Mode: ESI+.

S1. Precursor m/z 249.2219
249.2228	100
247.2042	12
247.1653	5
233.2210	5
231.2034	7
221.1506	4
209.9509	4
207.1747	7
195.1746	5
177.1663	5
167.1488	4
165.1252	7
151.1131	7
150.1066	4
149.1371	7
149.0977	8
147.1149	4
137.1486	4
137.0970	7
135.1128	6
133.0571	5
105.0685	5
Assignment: The ion is C17H29O+. tR 9.0 min.

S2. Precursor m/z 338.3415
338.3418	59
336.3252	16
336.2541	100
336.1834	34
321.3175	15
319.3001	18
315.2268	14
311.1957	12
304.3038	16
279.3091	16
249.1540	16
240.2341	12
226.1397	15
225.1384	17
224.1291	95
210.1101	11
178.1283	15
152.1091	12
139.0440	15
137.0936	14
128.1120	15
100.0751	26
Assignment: The ion is C22H44NO+. This scan alone may not settle the call. tR 9.1 min.

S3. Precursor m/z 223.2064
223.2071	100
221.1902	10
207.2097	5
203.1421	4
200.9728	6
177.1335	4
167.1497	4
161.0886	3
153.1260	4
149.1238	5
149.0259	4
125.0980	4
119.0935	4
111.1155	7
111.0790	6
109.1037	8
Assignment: The ion is C15H27O+. This scan alone may not settle the call. tR 9.2 min.

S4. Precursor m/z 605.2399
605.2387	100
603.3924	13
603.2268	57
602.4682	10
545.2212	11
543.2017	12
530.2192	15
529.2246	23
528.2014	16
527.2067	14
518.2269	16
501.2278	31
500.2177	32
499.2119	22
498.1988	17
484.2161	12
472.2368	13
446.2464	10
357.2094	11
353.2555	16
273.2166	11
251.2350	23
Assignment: Best ion formula, uncertain: C35H33N4O6+. tR 9.3 min.

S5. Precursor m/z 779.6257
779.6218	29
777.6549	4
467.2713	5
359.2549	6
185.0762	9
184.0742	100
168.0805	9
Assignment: Tentatively the lipid PC 34:0 (C42H84NO8P, [M+NH4]+). This scan alone may not settle the call. tR 9.4 min.
Assigned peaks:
- 168.0805: C12H10N+
- 184.0742: C5H15NO4P+
- 359.2549: C18H35N2O5+
- 779.6218: C42H88N2O8P+ precursor

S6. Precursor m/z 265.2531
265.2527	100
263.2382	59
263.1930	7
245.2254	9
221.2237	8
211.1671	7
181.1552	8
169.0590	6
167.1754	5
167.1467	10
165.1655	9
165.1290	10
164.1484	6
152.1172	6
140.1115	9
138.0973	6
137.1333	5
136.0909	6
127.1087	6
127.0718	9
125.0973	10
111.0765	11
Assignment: Best ion formula, uncertain: C18H33O+. tR 9.5 min.

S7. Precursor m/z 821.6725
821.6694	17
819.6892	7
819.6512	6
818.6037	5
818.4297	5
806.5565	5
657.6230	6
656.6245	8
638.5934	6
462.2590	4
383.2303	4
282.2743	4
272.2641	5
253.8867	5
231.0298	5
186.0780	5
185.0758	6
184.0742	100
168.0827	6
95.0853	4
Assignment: Best ion formula, uncertain: C45H94N2O8P+. tR 9.7 min.
Assigned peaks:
- 95.0853: C7H11+
- 184.0742: C5H15NO4P+
- 383.2303: C16H36N2O6P+
- 821.6694: C45H94N2O8P+ precursor

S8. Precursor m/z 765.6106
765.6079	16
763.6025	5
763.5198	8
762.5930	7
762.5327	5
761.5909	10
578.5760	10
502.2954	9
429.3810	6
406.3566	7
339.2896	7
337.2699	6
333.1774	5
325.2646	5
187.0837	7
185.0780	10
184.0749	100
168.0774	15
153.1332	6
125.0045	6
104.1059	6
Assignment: Probably PC 33:0, C41H82NO8P, as [M+NH4]+. tR 9.8 min.
Assigned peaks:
- 104.1059: C5H14NO+
- 168.0774: C5H15NO3P+
- 187.0837: C4H16N2O4P+
- 337.2699: C16H37N2O5+
- 339.2896: C21H39O3+

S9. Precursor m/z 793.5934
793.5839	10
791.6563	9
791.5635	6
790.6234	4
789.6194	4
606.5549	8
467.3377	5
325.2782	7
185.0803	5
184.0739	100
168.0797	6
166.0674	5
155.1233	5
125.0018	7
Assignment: Tentatively the lipid PC O-38:6 (C46H82NO7P, [M+H]+). What was isolated is the M+1 isotope of that ion. tR 9.8 min.

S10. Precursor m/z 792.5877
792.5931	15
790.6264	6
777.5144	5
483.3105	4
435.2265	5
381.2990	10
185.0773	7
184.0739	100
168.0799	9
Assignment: Probably PC O-38:6, C46H82NO7P, as [M+H]+. tR 9.8 min.
Assigned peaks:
- 184.0739: C5H15NO4P+
- 381.2990: C23H41O4+
- 792.5931: C46H83NO7P+ precursor

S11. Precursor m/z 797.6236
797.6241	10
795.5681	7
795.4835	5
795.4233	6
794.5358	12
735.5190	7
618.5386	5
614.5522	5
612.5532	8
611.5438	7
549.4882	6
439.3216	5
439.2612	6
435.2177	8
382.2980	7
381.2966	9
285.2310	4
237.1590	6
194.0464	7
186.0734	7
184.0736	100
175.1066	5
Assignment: Best ion formula, uncertain: C45H86N2O7P+. Another ion of the same compound would help confirm this. tR 9.9 min.
Assigned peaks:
- 175.1066: C7H15N2O3+
- 184.0736: C5H15NO4P+
- 194.0464: C9H8NO4+
- 237.1590: C13H21N2O2+
- 382.2980: C22H40NO4+
- 614.5522: C40H72NO3+ (loss of C5H14NO4P)
- 797.6241: C45H86N2O7P+ precursor

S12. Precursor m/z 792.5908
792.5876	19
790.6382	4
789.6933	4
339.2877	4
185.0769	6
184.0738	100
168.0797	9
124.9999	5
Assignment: Probably PC O-38:6, C46H82NO7P, as [M+H]+. tR 10.0 min.
Assigned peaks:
- 124.9999: C2H6O4P+
- 168.0797: C5H15NO3P+
- 184.0738: C5H15NO4P+
- 339.2877: C21H39O3+
- 792.5876: C46H83NO7P+ precursor

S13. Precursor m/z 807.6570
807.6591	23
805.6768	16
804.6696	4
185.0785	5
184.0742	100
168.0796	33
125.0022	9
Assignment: The ion is C44H92N2O8P+. This scan alone may not settle the call. tR 10.1 min.
Assigned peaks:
- 168.0796: C5H15NO3P+
- 184.0742: C5H15NO4P+
- 807.6591: C44H92N2O8P+ precursor

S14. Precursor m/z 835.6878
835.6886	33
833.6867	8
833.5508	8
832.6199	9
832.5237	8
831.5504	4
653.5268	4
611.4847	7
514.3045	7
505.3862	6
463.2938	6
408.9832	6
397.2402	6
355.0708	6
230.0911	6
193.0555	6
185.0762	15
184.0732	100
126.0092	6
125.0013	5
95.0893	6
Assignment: Best ion formula, uncertain: C46H96N2O8P+. tR 10.1 min.
Assigned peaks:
- 125.0013: C2H6O4P+
- 184.0732: C5H15NO4P+
- 653.5268: C34H74N2O7P+ (loss of C12H22O)
- 835.6886: C46H96N2O8P+ precursor

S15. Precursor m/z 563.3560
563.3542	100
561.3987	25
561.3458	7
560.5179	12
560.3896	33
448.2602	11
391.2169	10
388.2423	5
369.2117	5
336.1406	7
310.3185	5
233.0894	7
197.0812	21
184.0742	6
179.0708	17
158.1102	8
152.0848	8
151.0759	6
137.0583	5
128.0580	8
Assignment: Best ion formula, uncertain: C30H52NaO8+. This scan alone may not settle the call. tR 10.2 min.

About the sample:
Source: Tunicata
MS platform: Bruker Maxis qTOF
Study design: Extracts of South African tunicates were profiled by LC-MS/MS for molecular networking. The runs are individual collected specimens with no designed comparison.
Preparation in this study: Tunicate extracts analysed on a Bruker Maxis qTOF mass spectrometer.
Material: tunicate extract
Method: Bruker Maxis qTOF
Setting: South Africa marine collection
Title: South African Tunicate Collection
Accession: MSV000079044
